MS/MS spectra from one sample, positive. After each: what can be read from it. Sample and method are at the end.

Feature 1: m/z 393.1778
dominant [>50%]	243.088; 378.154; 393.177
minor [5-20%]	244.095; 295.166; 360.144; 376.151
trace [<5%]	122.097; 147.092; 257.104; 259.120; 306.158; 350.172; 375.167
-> Fragments: 376.151 C18H22N3O6+, 295.166 C15H23N2O4+, 243.088 C12H11N4O2+. Likely Cc1cc2c(cc1C)N(CC(O)C(O)C(O)CO)c1[nH]c(=O)[nH]c(=O)c1N2C (C18H24N4O6, [M+H]+). Estimated probability 0.72. It comes off at 333 s.
Chance of each structure for C18H24N4O6 [M+H]+: Cc1cc2c(cc1C)N(CC(O)C(O)C(O)CO)c1[nH]c(=O)[nH]c(=O)c1N2C, p=0.72; not listed, p=0.28

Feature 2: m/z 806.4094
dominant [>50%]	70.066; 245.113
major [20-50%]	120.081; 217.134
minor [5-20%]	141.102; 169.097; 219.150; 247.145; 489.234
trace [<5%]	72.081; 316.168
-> Fragments: 245.113 C10H17N2O5+, 120.081 C8H10N+, 70.066 C4H8N+. [M+H]+ of C41H55N7O10; probably CC(NC(=O)C(NC(=O)C(N)Cc1ccccc1)C(C)C)C(=O)N1CCCC1C(=O)NC(Cc1ccccc1)C(=O)N1CCCC1C(=O)NC(CCC(=O)O)C(=O)O or a near isomer. Estimated probability 0.74. It comes off at 333 s.
Chance of each structure for C41H55N7O10 [M+H]+: CC(NC(=O)C(NC(=O)C(N)Cc1ccccc1)C(C)C)C(=O)N1CCCC1C(=O)NC(Cc1ccccc1)C(=O)N1CCCC1C(=O)NC(CCC(=O)O)C(=O)O, p=0.74; not listed, p=0.26

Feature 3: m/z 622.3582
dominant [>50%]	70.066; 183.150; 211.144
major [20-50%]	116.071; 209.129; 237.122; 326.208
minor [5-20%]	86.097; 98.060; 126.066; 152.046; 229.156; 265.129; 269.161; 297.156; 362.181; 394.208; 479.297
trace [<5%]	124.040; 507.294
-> Fragments with one fitting formula: 116.071 C5H10NO2+, 98.060 C5H8NO+, 70.066 C4H8N+. Commonly read as 70.066 (proline immonium), though other structures fit. It comes off at 334 s.

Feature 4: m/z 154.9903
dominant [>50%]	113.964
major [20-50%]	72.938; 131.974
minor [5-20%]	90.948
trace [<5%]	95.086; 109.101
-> Likely inorganic or metal-containing ion. Estimated probability 0.80. It comes off at 337 s.

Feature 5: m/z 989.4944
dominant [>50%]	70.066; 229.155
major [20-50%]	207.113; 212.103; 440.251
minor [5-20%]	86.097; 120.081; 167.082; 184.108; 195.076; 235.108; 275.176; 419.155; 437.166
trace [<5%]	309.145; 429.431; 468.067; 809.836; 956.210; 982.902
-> Ion formula probably C45H69N10O15+. Estimated probability 0.81. It comes off at 338 s.

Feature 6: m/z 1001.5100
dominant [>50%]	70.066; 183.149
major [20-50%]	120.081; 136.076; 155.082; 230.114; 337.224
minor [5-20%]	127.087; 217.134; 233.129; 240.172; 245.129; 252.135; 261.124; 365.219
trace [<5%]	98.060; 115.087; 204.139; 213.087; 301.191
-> Tentatively CCC(C)C(NC(=O)C1CCCN1C(=O)CNC(=O)C1CCCN1C(=O)C(Cc1ccccc1)NC(=O)C1CCCN1C(=O)C(N)Cc1ccc(O)cc1)C(=O)N1CCCC1C(=O)NC(CC(N)=O)C(=O)O or a related isomer (C50H68N10O12, [M+H]+). Estimated probability 0.51. It comes off at 340 s.
Chance of each structure for C50H68N10O12 [M+H]+: CCC(C)C(NC(=O)C1CCCN1C(=O)CNC(=O)C1CCCN1C(=O)C(Cc1ccccc1)NC(=O)C1CCCN1C(=O)C(N)Cc1ccc(O)cc1)C(=O)N1CCCC1C(=O)NC(CC(N)=O)C(=O)O, p=0.41; not listed, p=0.59

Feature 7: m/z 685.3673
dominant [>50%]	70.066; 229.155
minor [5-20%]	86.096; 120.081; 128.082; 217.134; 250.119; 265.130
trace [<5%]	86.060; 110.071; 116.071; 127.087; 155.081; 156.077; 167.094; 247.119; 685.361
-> Fragments: 229.155 C11H21N2O3+, 128.082 C5H10N3O+, 70.066 C4H8N+. Ion formula probably C33H49N8O8+. Estimated probability 0.62. It comes off at 342 s.

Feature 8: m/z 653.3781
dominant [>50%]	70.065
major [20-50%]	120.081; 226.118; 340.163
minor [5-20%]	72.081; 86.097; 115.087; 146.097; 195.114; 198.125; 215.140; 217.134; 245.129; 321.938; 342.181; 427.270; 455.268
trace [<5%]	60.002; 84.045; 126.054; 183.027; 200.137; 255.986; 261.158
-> Tentative formulas, best first: C35H54N2NaO8+ (score 0.14, explains 90%). Fragments with one fitting formula: 120.081 C8H10N+, 115.087 C5H11N2O+, 70.065 C4H8N+. Commonly read as 120.081 (phenylalanine immonium), 70.065 (proline immonium), though other structures fit. It comes off at 343 s.

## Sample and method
Organism or sample type: Blautia obeum
MS platform: Q Exactive
Method: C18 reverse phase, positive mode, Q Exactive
Setting: anaerobic culture
Extract: methanol-water (4:1)
Time: 120 h
Medium: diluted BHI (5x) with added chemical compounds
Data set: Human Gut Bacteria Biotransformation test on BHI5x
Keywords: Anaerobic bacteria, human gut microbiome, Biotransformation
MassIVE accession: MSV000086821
